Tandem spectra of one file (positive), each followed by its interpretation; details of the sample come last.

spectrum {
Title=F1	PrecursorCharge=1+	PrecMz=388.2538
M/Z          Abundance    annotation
89.0597      100.0        C4H9O2+
116.8851     7.4
118.9883     6.7
133.0855     53.0         C6H13O3+
150.8356     7.1
177.1123     27.0         C8H17O4+
371.2290     12.9
}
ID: [M+NH4]+ of C16H34O9, probably Octaethylene glycol, OCCOCCOCCOCCOCCOCCOCCOCCO. Likely class: Organooxygen compounds. tR 149 s.
Chance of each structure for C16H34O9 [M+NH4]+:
Octaethylene glycol, OCCOCCOCCOCCOCCOCCOCCOCCO: 0.89
something else: 0.11

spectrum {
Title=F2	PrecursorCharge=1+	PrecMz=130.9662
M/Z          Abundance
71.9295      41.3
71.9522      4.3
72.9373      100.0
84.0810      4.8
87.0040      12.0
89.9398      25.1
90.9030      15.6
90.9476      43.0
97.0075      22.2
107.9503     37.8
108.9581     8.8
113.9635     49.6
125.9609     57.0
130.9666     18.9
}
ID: Reads as inorganic or metal-containing ion. tR 134 s.

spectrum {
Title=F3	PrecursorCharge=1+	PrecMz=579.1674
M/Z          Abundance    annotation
81.9336      2.9
173.8106     3.3
175.0362     12.6         C8H8NaO3+
190.0758     3.6
195.8177     3.3
195.8988     3.6
237.0739     18.1         C10H14NaO5+
287.7252     3.5
333.9434     4.2
538.6515     4.7
579.1667     100.0        precursor
}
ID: C25H32NaO14+; most likely C25H32O14 as [M+Na]+. No structure assigned. Likely class: Tannins. A better scan would help confirm this. tR 154 s.
Chance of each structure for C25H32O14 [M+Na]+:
COc1cc(C(O)C(O)CO)ccc1OC1OC(COC(=O)c2cc(OC)c(O)c(OC)c2)C(O)C(O)C1O (in silico): 0.14
COc1cc(C(=O)OCC2OC(Oc3c(OC)cc(C(O)CO)cc3OC)C(O)C(O)C2O)cc(OC)c1O (in silico): 0.03
something else: 0.83

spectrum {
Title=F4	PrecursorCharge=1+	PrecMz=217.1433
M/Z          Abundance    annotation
55.0546      80.5         C4H7+
57.0339      36.5         C3H5O+
67.0545      16.2         C5H7+
69.0702      17.4         C5H9+
79.0544      43.9         C6H7+
81.0699      19.8         C6H9+
83.0856      45.2         C6H11+
97.1011      100.0        C7H13+
107.0854     45.7         C8H11+
125.0960     58.1         C8H13O+ (C3H8O3 lost)
143.1064     4.1          C8H15O2+ (C3H6O2 lost)
217.1433     97.3         precursor
}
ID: Tentatively the lipid MG 8:0;O (C11H22O5, [M+H-H2O]+). tR 163 s.

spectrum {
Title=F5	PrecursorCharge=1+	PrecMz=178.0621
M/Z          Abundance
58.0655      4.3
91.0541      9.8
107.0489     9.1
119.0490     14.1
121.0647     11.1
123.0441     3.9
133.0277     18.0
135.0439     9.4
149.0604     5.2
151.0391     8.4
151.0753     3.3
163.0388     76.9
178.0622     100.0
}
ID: Likely calcium adduct ion: CaC4H14N2O3+. tR 130 s.

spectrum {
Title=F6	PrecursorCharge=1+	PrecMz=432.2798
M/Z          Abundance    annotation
87.0442      4.3          C4H7O2+
89.0597      100.0        C4H9O2+
133.0859     63.1         C6H13O3+
177.1121     14.1         C8H17O4+
415.2551     4.8
}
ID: [M+NH4]+ of C18H38O10, probably Nonaethylene glycol, OCCOCCOCCOCCOCCOCCOCCOCCOCCO. Likely class: Organooxygen compounds. tR 157 s.
Chance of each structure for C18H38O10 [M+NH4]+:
Nonaethylene glycol, OCCOCCOCCOCCOCCOCCOCCOCCOCCO: 0.88
something else: 0.12

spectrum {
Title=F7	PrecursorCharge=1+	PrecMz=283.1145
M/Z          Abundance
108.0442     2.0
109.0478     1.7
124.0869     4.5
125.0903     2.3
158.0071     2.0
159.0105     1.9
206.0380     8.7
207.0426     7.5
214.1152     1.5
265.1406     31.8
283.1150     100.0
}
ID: Best ion formula, uncertain: C12H20NaO6+. A better scan would help confirm this. tR 145 s.

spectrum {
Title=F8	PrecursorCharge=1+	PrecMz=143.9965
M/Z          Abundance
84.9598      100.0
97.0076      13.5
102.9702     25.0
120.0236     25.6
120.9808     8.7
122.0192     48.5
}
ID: Reads as inorganic or metal-containing ion. A better scan would help confirm this. tR 139 s.

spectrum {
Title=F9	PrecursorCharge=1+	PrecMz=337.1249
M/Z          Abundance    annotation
102.9349     5.5
144.0488     4.6
153.8423     5.6
157.8263     4.8
232.0705     100.0        C11H13NaO4+•
290.1824     4.7
305.0981     22.9
337.1246     38.5         precursor
}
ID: Best ion formula, uncertain: C15H22NaO7+. A better scan would help confirm this. tR 168 s.

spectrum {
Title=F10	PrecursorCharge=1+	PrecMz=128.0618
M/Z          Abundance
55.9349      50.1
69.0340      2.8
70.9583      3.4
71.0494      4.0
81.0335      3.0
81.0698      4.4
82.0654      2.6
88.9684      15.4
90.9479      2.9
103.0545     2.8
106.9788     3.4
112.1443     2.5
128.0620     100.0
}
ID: No annotation. tR 168 s.

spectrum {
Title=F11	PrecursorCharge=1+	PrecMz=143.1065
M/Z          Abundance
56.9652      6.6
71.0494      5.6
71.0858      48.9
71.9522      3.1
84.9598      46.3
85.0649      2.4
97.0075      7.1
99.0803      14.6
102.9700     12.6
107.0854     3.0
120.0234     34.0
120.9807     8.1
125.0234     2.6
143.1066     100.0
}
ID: Ion formula C8H15O2+; adduct and structure open. A better scan would help confirm this. tR 162 s.

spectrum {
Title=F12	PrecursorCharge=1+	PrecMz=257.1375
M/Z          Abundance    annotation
55.9068      4.3
58.0900      4.7
105.0699     13.9         C8H9+
121.0643     8.3          C8H9O+
128.9399     5.8
133.0647     62.8         C9H9O+
137.0596     100.0        C8H9O2+
140.0682     21.2
158.8007     5.4
165.0912     34.5         C10H13O2+ (C3H8O3 lost)
198.1164     6.4
203.1057     6.0          C13H15O2+ (3 H2O lost)
}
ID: [M+H]+ of C13H20O5; best candidate, uncertain: 2-[4-(3-Hydroxypropyl)-2-methoxyphenoxy]-1,3-propanediol, COc1cc(CCCO)ccc1OC(CO)CO. tR 135 s.
Chance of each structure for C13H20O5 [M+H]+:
2-[4-(3-Hydroxypropyl)-2-methoxyphenoxy]-1,3-propanediol, COc1cc(CCCO)ccc1OC(CO)CO: 0.62
something else: 0.38

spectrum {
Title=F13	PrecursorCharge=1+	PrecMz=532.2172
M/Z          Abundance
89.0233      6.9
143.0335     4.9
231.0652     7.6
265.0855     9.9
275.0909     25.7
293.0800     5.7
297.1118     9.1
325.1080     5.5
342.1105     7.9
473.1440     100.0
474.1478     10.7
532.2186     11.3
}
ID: Mass differences fit C3H9N to 473.1440. Ranked ion formulas (unconfirmed): C27H34NO10+, score 0.84. If C27H34NO10+: peaks explained: 473.1440 C24H25O10+, 325.1080 C19H17O5+, 297.1118 C18H17O4+, 293.0800 C18H13O4+, 275.0909 C15H15O5+, 265.0855 C17H13O3+, 231.0652 C13H11O4+, 143.0335 C6H7O4+, 89.0233 C3H5O3+. tR 154 s.

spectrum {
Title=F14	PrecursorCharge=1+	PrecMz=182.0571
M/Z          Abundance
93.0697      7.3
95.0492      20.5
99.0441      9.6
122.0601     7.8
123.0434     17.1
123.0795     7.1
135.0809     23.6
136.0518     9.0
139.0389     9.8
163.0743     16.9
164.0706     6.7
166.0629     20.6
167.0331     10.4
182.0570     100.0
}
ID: Mass differences fit CH2O2 to 136.0518. Low-mass fragments fit 139.0389 C7H7O3+, 99.0441 C5H7O2+. tR 132 s.

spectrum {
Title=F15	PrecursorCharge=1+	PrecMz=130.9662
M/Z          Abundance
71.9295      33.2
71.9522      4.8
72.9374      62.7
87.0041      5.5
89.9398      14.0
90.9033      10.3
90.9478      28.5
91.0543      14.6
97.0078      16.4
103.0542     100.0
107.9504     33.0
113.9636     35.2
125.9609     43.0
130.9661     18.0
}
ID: Reads as inorganic or metal-containing ion. tR 166 s.

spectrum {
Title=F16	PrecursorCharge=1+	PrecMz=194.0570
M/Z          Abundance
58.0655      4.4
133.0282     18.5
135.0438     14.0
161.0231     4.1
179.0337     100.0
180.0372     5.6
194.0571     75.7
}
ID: Likely calcium adduct ion: CaC4H14N2O4+. tR 130 s.

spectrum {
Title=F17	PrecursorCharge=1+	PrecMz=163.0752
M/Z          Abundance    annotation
93.0699      5.8          C7H9+ (C3H2O2 lost)
103.0541     8.7          C8H7+ (C2H4O2 lost)
105.0332     6.3          C7H5O+ (C3H6O lost)
107.0490     9.5          C7H7O+ (C3H4O lost)
107.0853     7.6          C8H11+ (C2O2 lost)
117.0699     8.6          C9H9+ (CH2O2 lost)
121.0649     3.3          C8H9O+ (C2H2O lost)
121.1012     5.0
131.0491     22.1         C9H7O+ (CH4O lost)
135.0801     8.1          C9H11O+ (CO lost)
139.9823     6.7
140.0296     3.3
145.1010     7.2
163.0752     100.0        precursor
}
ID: C10H11O2+; most likely C10H10O2 as [M+H]+. No structure assigned. tR 163 s.
Chance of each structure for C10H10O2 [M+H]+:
Methylcinnamate, COC(=O)C=Cc1ccccc1: 0.06
methyl cubane-1-carboxylate, COC(=O)C12C3C4C5C3C1C5C42: 0.04
something else: 0.90

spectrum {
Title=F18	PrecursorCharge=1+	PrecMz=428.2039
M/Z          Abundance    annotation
86.0963      14.0         C5H12N+
104.1070     62.3         C5H14NO+
184.0733     100.0        C5H15NO4P+
428.2047     12.7         precursor
}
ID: Probably LPC 9:1;O2, C17H34NO9P, as [M+H]+. tR 160 s.

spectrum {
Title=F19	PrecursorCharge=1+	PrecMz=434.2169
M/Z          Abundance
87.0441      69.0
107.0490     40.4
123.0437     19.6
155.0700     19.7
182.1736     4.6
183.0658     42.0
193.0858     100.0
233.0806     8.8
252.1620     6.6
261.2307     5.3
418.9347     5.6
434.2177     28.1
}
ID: Low-mass fragments fit 155.0700 C8H11O3+, 123.0437 C7H7O2+, 107.0490 C7H7O+, 87.0441 C4H7O2+. tR 161 s.

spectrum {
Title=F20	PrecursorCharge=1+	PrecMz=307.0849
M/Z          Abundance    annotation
65.0389      5.7          C5H5+
93.0334      5.7          C6H5O+
108.0443     3.5          C6H6NO+
120.0444     9.1          C7H6NO+
122.0710     4.0          C6H8N3+
123.0790     14.7         C6H9N3+•
124.0869     40.0         C6H10N3+
136.0392     12.2         C7H6NO2+
138.0550     3.4          C7H8NO2+
148.0504     6.6          C7H6N3O+
184.0062     25.6         C7H6NO3S+
204.0437     43.5         C6H10N3O3S+
241.1083     16.9         C13H13N4O+ (H2O2S lost)
307.0854     100.0        precursor
}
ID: [M+H]+ of C13H14N4O3S, probably Cc1cc(C)nc(NS(=O)(=O)c2ccc(NC=O)cc2)n1. Likely class: Benzene and substituted derivatives. tR 142 s.
Chance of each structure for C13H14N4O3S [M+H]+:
Cc1cc(C)nc(NS(=O)(=O)c2ccc(NC=O)cc2)n1: 0.73
something else: 0.27

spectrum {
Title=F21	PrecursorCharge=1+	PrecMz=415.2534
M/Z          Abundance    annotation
73.1027      6.3
73.9506      7.0
81.9994      6.4
89.0597      100.0        C4H9O2+
133.0856     45.5         C6H13O3+
177.1963     7.2
216.1233     15.0
}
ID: [M+H]+ of C18H38O10, probably Nonaethylene glycol, OCCOCCOCCOCCOCCOCCOCCOCCOCCO. tR 158 s.
Chance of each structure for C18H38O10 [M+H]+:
Nonaethylene glycol, OCCOCCOCCOCCOCCOCCOCCOCCOCCO: 0.71
something else: 0.29

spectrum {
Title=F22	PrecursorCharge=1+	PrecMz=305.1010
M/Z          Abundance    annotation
119.0490     6.0          C8H7O+
137.0597     72.4         C8H9O2+
139.0389     100.0        C7H7O3+
147.0441     13.2         C9H7O2+
179.0696     13.2         C10H11O3+
221.0801     4.9          C12H13O4+ (C4H4O2 lost)
305.1008     5.7          precursor
}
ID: [M+H]+ of C16H16O6; best candidate, uncertain: Symplocosidin, COc1cc(C2Oc3cc(O)cc(O)c3CC2O)ccc1O. Likely class: Flavonoids. tR 153 s.
Chance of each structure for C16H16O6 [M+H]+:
Symplocosidin, COc1cc(C2Oc3cc(O)cc(O)c3CC2O)ccc1O: 0.58
4'-O-Methylcatechin, COc1ccc(C2Oc3cc(O)cc(O)c3CC2O)cc1O: 0.10
something else: 0.32

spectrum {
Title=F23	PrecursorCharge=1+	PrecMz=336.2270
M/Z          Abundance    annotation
53.0047      3.9
70.0654      27.1         C4H8N+
76.9136      3.6
82.0230      4.4
84.0807      29.0         C5H10N+
112.0866     10.0         C5H10N3+
130.0863     32.7         C6H12NO2+
137.1073     21.9         C8H13N2+
170.1701     4.4
202.0982     8.8          C13H14O2+•
265.1289     5.6
266.1858     6.5          C14H24N3O2+ (C4H6O lost)
292.2363     9.1
336.2276     100.0        precursor
}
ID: Best ion formula, uncertain: C18H30N3O3+. A better scan would help confirm this. tR 136 s.

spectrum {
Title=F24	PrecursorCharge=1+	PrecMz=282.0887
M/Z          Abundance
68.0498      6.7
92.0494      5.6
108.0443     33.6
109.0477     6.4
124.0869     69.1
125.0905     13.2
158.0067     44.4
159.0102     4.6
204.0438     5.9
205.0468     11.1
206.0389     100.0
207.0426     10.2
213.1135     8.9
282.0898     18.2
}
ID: Low-mass fragments fit 124.0869 C6H10N3+, 108.0443 C6H6NO+, 92.0494 C6H6N+, 68.0498 C4H6N+. tR 141 s.

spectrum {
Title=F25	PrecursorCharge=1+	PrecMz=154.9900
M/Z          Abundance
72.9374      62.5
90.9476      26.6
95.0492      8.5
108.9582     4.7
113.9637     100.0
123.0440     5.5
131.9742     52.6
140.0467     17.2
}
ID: Reads as inorganic or metal-containing ion. tR 156 s.

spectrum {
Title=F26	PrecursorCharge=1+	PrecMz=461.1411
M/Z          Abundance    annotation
53.9680      3.2
73.9047      3.5
103.0717     3.6
203.0318     4.7          C9H8NaO4+
205.0477     39.6         C9H10NaO4+
234.0504     7.3          C10H11NaO5+•
310.0097     3.7
393.1699     3.7
408.0876     4.1
431.1339     13.5
461.1413     100.0        precursor
}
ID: C21H26NaO10+; most likely C21H26O10 as [M+Na]+. No structure assigned. A better scan would help confirm this. tR 148 s.

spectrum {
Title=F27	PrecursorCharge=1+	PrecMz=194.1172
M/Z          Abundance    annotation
58.0657      12.5         C3H8N+
107.0491     6.1          C7H7O+ (C4H9NO lost)
133.1010     3.1          C10H13+ (CH3NO2 lost)
135.0440     57.8         C8H7O2+ (C3H9N lost)
194.1173     100.0        precursor
}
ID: C11H16NO2+; most likely C11H16NO2 as [M]+. No structure assigned. tR 157 s.
Chance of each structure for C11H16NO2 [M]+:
(4-carboxyphenyl)methyl-trimethylazanium, C[N+](C)(C)Cc1ccc(C(=O)O)cc1: 0.52
(3-carboxyphenyl)methyl-trimethylazanium, C[N+](C)(C)Cc1cccc(C(=O)O)c1: 0.06
something else: 0.42

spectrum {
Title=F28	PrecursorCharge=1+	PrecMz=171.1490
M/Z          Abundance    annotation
55.0547      6.9          C4H7+
72.0446      59.3         C3H6NO+ (C6H13N lost)
83.0855      8.9          C6H11+ (C3H8N2O lost)
89.0710      100.0        C3H9N2O+ (C6H10 lost)
89.9398      12.5
93.0577      6.9
107.9502     9.2
110.0145     5.7
111.0442     6.1
125.9606     9.8
130.9662     30.6
148.9769     73.3
165.1946     6.0
171.1494     79.2         precursor
}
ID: [M+H]+ of C9H18N2O; best candidate, uncertain: 3-Cyclohexyl-1,1-dimethylurea, CN(C)C(=O)NC1CCCCC1. tR 149 s.
Chance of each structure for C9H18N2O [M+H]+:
3-Cyclohexyl-1,1-dimethylurea, CN(C)C(=O)NC1CCCCC1: 0.59
something else: 0.41

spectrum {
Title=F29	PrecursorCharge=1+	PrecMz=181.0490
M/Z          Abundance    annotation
65.0390      5.2          C5H5+
69.0335      4.8          C4H5O+
97.0648      6.8          C6H9O+ (C3O3 lost)
107.0851     4.6
110.0362     7.0          C6H6O2+•
111.0435     6.4          C6H7O2+ (C3H2O2 lost)
121.0646     6.5
123.0444     5.8          C7H7O2+ (C2H2O2 lost)
135.0803     16.9
140.0698     7.1
142.0263     5.5          C6H6O4+•
151.0392     8.3          C8H7O3+ (CH2O lost)
171.0650     6.6
181.0493     100.0        precursor
}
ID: C9H9O4+; most likely C9H8O4 as [M+H]+. No structure assigned. tR 135 s.
Chance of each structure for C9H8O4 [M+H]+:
4-acetoxybenzoic acid, CC(=O)Oc1ccc(C(=O)O)cc1: 0.14
4-ethyl-1,3-benzodioxole-5,6-dione, CCC1=C2OCOC2=CC(=O)C1=O: 0.04
6-methoxy-1,3-benzodioxin-4-one, COc1ccc2c(c1)C(=O)OCO2: 0.04
something else: 0.78

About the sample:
Species: Homo sapiens
Instrument: Q Exactive
Preparation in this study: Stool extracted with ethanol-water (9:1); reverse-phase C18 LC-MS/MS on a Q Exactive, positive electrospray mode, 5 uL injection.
Material: stool
Time: visit 1
Method: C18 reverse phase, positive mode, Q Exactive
Extract: ethanol-water (9:1)
Treatment: sleep restriction/sleep loss
Data set: ONR Primary - Stool
Keywords: metabolomics, GNPS, Humans, Sleep
